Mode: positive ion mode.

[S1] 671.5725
(135.1171 3); (147.1170 5) (C11H15+); (149.1324 2);
(161.1327 5) (C12H17+); (175.1484 2); (303.2297 98) (C18H32NaO2+);
(369.3521 15) (C27H45+); (671.5750 100) (C45H76NaO2+ precursor)
Annotation: A weak lead: CE 18:2, C45H76O2, [M+Na]+. Eluted at 1701 s.

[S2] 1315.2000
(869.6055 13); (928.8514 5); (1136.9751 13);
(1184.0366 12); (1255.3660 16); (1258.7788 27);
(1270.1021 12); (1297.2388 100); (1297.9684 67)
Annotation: Ion formula C90H156NO4+; adduct and structure open. This ion alone may not settle the call. Eluted at 1703 s.

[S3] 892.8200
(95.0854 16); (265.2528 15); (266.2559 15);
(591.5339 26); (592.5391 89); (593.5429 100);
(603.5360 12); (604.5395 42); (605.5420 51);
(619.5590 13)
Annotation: Ion formula C56H108NO6+; adduct and structure open. What was isolated is the M+2 isotope of that ion. Eluted at 1704 s.

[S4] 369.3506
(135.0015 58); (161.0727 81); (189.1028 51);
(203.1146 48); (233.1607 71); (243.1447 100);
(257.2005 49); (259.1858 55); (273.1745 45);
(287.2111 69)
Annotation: Ion formula C27H45+; adduct and structure open. A better scan would help confirm this. Some main peaks are unassigned, so the spectrum may be mixed. Eluted at 1705 s.

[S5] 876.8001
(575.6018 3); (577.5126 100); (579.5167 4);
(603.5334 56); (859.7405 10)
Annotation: Ion formula C55H106NO6+; adduct and structure open. A better scan would help confirm this. Some main peaks are unassigned, so the spectrum may be mixed. Eluted at 1705 s.

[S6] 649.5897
(95.0854 10) (C7H11+); (109.1013 8) (C8H13+); (319.2636 9) (C21H35O2+);
(321.2793 8) (C21H37O2+); (333.2793 11) (C22H37O2+); (361.3109 15) (C24H41O2+);
(373.3108 13) (C25H41O2+); (387.3264 7) (C26H43O2+); (441.3734 8) (C30H49O2+);
(649.5930 100) (C45H77O2+ precursor)
Annotation: A weak lead: CE 18:2, C45H76O2, [M+H]+. Eluted at 1706 s.

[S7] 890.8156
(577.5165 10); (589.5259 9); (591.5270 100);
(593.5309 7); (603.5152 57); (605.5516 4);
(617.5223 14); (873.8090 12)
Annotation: Ion formula C56H108NO6+; adduct and structure open. Eluted at 1707 s.

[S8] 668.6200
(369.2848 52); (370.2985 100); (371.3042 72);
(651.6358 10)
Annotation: Best ion formula, uncertain: C41H82NO5+. A better scan would help confirm this. Eluted at 1710 s.

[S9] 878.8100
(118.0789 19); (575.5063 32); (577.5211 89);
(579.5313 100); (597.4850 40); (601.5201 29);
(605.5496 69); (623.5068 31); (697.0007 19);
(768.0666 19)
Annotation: Best ion formula, uncertain: C55H106NO6+. What was isolated is the M+2 isotope of that ion. Eluted at 1715 s.

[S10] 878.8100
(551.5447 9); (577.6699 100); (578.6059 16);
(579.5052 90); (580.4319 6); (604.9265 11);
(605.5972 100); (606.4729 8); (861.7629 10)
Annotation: Best ion formula, uncertain: C55H106NO6+. What was isolated is the M+2 isotope of that ion. Eluted at 1715 s.

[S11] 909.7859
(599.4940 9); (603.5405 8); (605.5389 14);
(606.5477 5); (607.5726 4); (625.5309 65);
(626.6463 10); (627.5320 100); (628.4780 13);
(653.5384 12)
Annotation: Ion formula C57H106NaO6+; adduct and structure open. A better scan would help confirm this. Eluted at 1717 s.

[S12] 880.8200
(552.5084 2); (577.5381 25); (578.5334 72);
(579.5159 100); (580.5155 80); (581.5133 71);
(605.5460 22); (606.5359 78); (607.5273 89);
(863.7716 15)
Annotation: Best ion formula, uncertain: C55H108NO6+. What was isolated is the M+2 isotope of that ion. Eluted at 1719 s.

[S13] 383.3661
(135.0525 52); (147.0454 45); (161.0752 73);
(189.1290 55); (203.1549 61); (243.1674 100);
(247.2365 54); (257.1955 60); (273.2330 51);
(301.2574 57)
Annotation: Ion formula C28H47+; adduct and structure open. A better scan would help confirm this. Some main peaks are unassigned, so the spectrum may be mixed. Eluted at 1719 s.

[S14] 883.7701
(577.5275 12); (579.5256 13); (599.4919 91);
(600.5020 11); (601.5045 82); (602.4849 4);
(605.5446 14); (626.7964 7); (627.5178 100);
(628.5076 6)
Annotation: Best ion formula, uncertain: C55H104NaO6+. A better scan would help confirm this. Some main peaks are unassigned, so the spectrum may be mixed. Eluted at 1722 s.

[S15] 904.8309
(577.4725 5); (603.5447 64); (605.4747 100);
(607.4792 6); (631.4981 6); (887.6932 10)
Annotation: Ion formula C57H110NO6+; adduct and structure open. A better scan would help confirm this. Some main peaks are unassigned, so the spectrum may be mixed. Eluted at 1723 s.

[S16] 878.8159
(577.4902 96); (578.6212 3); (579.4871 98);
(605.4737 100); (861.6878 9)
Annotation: Best ion formula, uncertain: C55H108NO6+. Some main peaks are unassigned, so the spectrum may be mixed. Eluted at 1723 s.

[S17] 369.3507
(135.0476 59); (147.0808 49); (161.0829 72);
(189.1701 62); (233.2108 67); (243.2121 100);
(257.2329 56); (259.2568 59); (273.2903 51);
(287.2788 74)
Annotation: Best ion formula, uncertain: C27H45+. Some main peaks are unassigned, so the spectrum may be mixed. Eluted at 1723 s.

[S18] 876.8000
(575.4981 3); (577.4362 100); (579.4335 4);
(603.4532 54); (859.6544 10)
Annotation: Best ion formula, uncertain: C55H106NO6+. Some main peaks are unassigned, so the spectrum may be mixed. Eluted at 1724 s.

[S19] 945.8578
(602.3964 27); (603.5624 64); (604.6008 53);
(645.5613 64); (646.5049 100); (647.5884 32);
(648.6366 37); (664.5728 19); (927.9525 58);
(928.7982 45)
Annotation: Best ion formula, uncertain: C59H113N2O6+. This ion alone may not settle the call. Eluted at 1725 s.

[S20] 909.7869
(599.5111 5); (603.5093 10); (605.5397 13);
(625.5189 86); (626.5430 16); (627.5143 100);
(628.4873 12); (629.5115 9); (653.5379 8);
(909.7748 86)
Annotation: Ion formula C57H106NaO6+; adduct and structure open. A better scan would help confirm this. Eluted at 1726 s.

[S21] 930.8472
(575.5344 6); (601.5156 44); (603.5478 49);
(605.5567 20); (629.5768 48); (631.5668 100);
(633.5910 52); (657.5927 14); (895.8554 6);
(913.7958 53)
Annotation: Ion formula C59H112NO6+; adduct and structure open. Eluted at 1726 s.

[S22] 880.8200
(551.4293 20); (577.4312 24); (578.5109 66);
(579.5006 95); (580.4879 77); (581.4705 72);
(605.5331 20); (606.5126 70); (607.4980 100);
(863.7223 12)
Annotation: Best ion formula, uncertain: C55H108NO6+. What was isolated is the M+2 isotope of that ion. Eluted at 1728 s.

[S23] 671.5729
(109.1011 3); (135.1169 3); (147.1171 4) (C11H15+);
(149.1325 2); (161.1324 4) (C12H17+); (175.1481 2);
(303.2295 94) (C18H32NaO2+); (369.3519 15) (C27H45+); (671.5747 100) (C45H76NaO2+ precursor)
Annotation: A weak lead: CE 18:2, C45H76O2, [M+Na]+. Eluted at 1730 s.

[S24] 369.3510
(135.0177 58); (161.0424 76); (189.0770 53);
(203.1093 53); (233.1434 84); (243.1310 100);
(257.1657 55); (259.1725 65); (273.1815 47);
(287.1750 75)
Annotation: Ion formula C27H45+; adduct and structure open. A better scan would help confirm this. Some main peaks are unassigned, so the spectrum may be mixed. Eluted at 1732 s.

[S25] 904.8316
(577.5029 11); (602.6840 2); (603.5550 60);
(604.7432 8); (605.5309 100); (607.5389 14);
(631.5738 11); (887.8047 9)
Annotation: Best ion formula, uncertain: C57H110NO6+. Some main peaks are unassigned, so the spectrum may be mixed. Eluted at 1733 s.

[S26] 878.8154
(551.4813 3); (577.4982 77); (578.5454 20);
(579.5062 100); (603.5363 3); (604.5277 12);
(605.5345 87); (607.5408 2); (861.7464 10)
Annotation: Best ion formula, uncertain: C55H108NO6+. A better scan would help confirm this. Some main peaks are unassigned, so the spectrum may be mixed. Eluted at 1733 s.

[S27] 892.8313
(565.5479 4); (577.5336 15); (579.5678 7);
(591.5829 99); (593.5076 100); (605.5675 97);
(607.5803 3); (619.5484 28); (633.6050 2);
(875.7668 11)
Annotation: Best ion formula, uncertain: C56H110NO6+. Eluted at 1736 s.

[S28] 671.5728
(109.1010 2); (135.1170 2); (147.1168 4) (C11H15+);
(149.1325 2); (161.1323 4) (C12H17+); (175.1475 3);
(303.2296 98) (C18H32NaO2+); (369.3520 16) (C27H45+); (671.5748 100) (C45H76NaO2+ precursor)
Annotation: A weak lead: CE 18:2, C45H76O2, [M+Na]+. Eluted at 1739 s.

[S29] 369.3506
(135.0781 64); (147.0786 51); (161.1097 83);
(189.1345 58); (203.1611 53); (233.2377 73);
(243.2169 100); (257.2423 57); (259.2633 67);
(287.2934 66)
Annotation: Best ion formula, uncertain: C27H45+. A better scan would help confirm this. Some main peaks are unassigned, so the spectrum may be mixed. Eluted at 1741 s.

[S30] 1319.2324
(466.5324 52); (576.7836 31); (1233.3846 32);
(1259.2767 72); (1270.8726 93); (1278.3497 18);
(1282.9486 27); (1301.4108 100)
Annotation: Best ion formula, uncertain: C90H160NO4+. This ion alone may not settle the call. Eluted at 1743 s.

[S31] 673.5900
(147.1170 2); (161.1329 2); (175.1483 1);
(305.2454 61) (C18H34NaO2+); (369.3521 10) (C27H45+); (673.5896 100) (C45H78NaO2+ precursor)
Annotation: C45H78NaO2+; most likely C45H78O2 as [M+Na]+. No structure assigned. Class: Steroids and steroid derivatives. Eluted at 1743 s.

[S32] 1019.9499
(95.0854 12) (C7H11+); (109.1012 10) (C8H13+); (135.1171 11) (C10H15+);
(147.1170 17) (C11H15+); (149.1325 10) (C11H17+); (161.1326 13) (C12H17+);
(369.3519 38) (C27H45+); (689.6202 8); (737.6965 12) (C54H89+);
(1019.9519 100) (C72H123O2+ precursor)
Annotation: C72H123O2+; most likely C72H122O2 as [M+H]+. No structure assigned. A better scan would help confirm this. Eluted at 1744 s.
Chance of each structure for C72H122O2 [M+H]+: CC(C)CCCC(C)C1CCC2C3CC=C4CC(CCCCCCCCC=CCCCCCCCC(=O)OC5CCC6(C)C(=CCC7C6CCC6(C)C(C(C)CCCC(C)C)CCC76)C5)CCC4(C)C3CCC12C: 0.25; not listed: 0.75

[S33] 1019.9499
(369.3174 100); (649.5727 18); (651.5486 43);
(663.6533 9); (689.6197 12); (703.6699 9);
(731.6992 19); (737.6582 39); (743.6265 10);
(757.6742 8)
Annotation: Best ion formula, uncertain: C72H123O2+. A better scan would help confirm this. Eluted at 1744 s.

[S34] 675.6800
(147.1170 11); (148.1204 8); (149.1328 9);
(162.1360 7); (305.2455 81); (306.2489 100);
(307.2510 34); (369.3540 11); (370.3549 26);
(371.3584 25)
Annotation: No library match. Formula: undetermined. Fragments with one fitting formula: 149.1328 C11H17+, 147.1170 C11H15+. Eluted at 1748 s.

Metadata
Source: Homo sapiens
MS platform: LTQ Velos ETD
Study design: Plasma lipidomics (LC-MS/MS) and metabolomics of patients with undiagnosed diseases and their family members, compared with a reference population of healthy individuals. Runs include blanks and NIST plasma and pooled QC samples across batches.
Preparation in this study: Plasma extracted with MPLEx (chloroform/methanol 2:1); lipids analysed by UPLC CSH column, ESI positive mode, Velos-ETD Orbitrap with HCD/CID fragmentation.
Material: blood plasma
Clinical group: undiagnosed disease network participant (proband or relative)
Method: LC-MS/MS lipidomics, positive mode
Data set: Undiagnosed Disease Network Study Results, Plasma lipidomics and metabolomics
